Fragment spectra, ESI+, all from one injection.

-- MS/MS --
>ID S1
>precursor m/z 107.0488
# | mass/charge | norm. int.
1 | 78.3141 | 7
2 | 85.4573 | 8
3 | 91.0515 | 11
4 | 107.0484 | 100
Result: Tentative composition C7H7O+. May be an in-source fragment. It comes off at 157 s.

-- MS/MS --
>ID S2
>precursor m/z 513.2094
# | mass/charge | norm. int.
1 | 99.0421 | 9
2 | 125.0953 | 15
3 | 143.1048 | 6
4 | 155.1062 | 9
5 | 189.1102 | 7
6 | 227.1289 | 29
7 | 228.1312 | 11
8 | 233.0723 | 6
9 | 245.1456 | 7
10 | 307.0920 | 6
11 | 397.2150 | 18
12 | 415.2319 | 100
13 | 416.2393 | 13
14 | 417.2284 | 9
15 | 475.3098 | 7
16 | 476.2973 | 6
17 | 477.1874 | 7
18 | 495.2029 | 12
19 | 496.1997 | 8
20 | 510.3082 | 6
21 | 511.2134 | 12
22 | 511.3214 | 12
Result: Losses from the precursor: H3PO4 to 415.2319. It comes off at 230 s.

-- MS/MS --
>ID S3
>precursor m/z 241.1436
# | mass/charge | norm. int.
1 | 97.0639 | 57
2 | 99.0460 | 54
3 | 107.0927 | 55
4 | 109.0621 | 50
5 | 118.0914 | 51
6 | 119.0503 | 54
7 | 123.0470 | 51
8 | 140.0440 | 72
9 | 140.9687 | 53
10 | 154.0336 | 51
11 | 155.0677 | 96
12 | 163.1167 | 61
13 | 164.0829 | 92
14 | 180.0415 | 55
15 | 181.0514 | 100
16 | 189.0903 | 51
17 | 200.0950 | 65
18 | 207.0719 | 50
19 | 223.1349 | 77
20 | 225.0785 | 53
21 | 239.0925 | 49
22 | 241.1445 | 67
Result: Tentative composition C13H21O4+. Much of the strong signal is not assigned to this ion. It comes off at 113 s.

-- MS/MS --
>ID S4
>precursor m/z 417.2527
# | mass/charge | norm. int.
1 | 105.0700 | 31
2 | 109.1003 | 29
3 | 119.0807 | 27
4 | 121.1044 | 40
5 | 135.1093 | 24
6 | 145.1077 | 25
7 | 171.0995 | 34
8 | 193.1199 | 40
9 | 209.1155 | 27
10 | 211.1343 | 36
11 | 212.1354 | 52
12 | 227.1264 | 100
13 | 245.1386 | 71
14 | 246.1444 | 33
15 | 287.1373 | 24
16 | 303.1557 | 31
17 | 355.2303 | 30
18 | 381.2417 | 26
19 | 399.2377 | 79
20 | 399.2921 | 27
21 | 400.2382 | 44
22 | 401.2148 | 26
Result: Small ions: 145.1077 C5H13N4O+, 119.0807 C4H11N2O2+, 105.0700 C8H9+. It comes off at 285 s.

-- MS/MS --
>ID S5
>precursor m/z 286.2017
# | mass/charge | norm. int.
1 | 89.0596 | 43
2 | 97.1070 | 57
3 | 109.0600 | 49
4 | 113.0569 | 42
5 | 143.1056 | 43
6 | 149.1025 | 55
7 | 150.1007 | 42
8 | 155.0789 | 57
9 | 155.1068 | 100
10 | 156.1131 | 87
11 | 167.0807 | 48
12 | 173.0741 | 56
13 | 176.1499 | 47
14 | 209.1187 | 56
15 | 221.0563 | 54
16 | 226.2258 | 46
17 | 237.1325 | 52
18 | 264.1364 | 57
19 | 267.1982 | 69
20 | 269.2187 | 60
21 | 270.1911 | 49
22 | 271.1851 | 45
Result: Composition C15H28NO4+; not identified further. Much of the strong signal is not assigned to this ion. It comes off at 273 s.

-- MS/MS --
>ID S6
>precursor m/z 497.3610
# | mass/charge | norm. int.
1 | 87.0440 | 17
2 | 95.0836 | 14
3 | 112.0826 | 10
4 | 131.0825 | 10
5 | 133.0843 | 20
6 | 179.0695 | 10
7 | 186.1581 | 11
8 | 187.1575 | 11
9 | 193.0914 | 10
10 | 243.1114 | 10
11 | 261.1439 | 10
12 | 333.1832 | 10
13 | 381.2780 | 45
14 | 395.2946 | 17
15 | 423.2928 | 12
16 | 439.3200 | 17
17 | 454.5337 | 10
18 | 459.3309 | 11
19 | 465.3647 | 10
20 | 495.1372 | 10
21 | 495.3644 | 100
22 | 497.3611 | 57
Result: Small ions: 87.0440 C4H7O2+. It comes off at 478 s.

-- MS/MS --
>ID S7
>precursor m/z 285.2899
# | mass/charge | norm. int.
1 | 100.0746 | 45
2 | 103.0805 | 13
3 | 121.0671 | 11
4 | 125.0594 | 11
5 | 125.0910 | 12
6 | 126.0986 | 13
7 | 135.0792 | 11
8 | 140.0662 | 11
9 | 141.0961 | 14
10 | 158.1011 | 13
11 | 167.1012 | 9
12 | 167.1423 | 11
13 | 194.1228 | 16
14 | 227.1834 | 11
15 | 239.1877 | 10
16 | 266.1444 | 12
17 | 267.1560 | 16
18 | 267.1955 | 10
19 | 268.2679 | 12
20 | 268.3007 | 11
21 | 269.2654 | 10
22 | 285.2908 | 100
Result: Tentative composition C17H37N2O+. Much of the strong signal is not assigned to this ion. It comes off at 290 s.

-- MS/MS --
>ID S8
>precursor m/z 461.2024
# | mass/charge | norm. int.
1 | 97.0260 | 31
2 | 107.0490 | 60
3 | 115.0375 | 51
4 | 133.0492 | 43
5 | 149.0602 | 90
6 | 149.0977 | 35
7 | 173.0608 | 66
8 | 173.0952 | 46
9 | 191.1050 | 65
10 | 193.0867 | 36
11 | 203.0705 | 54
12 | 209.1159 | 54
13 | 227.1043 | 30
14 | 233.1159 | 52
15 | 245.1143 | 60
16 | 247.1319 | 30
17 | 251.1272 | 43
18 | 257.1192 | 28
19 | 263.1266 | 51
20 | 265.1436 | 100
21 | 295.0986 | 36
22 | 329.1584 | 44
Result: [M+H]+ of C21H32O11; probably CC(CCc1ccc(O)cc1)OC1OC(COC2OCC(O)(CO)C2O)C(O)C(O)C1O or a near isomer. It comes off at 156 s.
Possible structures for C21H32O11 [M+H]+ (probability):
  CC(CCc1ccc(O)cc1)OC1OC(COC2OCC(O)(CO)C2O)C(O)C(O)C1O, p=0.50
  CC(CCc1ccc(O)cc1)OC1OC(COC2OC(CO)C(O)C2O)C(O)C(O)C1O, p=0.05
  CC(CCc1ccc(O)cc1)OC1OC(COC2OCC(O)C(O)C2O)C(O)C(O)C1O, p=0.03
  something else, p=0.42
Assigned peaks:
  329.1584 = C16H25O7+
  265.1436 = C15H21O4+
  263.1266 = C15H19O4+
  251.1272 = C14H19O4+
  247.1319 = C15H19O3+
  233.1159 = C14H17O3+
  209.1159 = C12H17O3+
  203.0705 = C12H11O3+
  193.0867 = C11H13O3+
  173.0952 = C12H13O+
  173.0608 = C11H9O2+
  149.0602 = C9H9O2+
  133.0492 = C5H9O4+
  107.0490 = C7H7O+

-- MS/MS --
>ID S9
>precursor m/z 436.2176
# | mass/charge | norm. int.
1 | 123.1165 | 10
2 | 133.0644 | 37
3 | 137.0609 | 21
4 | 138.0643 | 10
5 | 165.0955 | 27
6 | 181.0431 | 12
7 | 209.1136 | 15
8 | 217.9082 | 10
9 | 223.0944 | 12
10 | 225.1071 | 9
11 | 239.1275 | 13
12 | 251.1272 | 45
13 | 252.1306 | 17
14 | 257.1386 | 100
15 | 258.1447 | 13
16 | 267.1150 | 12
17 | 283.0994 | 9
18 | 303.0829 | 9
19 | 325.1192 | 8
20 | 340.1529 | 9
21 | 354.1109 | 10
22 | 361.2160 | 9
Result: Small ions: 123.1165 C9H15+. It comes off at 142 s.

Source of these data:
Species: Homo sapiens
Acquired on: maXis
Preparation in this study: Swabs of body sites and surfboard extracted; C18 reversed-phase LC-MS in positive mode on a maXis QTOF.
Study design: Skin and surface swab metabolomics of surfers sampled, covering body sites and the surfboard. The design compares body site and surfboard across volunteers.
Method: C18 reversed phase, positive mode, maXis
Material: skin swab: Chest
Study: Surferbiome Ireland
